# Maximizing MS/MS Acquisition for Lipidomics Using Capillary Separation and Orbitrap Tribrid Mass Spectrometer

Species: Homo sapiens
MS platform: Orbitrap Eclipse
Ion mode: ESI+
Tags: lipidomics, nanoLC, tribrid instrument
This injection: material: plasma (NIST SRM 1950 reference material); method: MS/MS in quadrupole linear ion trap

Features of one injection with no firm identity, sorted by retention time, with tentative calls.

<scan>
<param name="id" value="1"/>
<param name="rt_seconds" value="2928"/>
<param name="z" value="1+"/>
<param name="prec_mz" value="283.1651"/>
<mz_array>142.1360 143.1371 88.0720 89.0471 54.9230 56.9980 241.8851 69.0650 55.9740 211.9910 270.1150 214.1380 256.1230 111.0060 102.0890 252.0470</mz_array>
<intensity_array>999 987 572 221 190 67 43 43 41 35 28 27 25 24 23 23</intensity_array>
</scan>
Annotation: Best ion formula, uncertain: C14H23N2O4+. A better scan would help confirm this.

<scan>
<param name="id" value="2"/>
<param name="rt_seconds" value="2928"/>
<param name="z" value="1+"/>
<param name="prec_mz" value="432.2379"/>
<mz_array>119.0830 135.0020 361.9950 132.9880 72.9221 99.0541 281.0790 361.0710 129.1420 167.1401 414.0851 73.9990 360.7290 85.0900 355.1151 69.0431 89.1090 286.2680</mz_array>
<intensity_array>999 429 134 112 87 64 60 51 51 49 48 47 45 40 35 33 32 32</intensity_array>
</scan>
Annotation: Best ion formula, uncertain: C24H34NO6+. Another ion of the same compound would help confirm this. Much of the strong signal is not assigned to this ion.

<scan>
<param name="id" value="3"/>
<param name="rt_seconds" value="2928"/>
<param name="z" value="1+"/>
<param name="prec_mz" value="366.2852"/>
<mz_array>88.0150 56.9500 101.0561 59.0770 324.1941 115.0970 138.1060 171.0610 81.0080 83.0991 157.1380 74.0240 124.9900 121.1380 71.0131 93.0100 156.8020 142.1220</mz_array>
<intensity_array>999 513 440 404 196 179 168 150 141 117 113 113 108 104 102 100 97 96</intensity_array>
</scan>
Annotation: No confident formula. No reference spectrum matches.
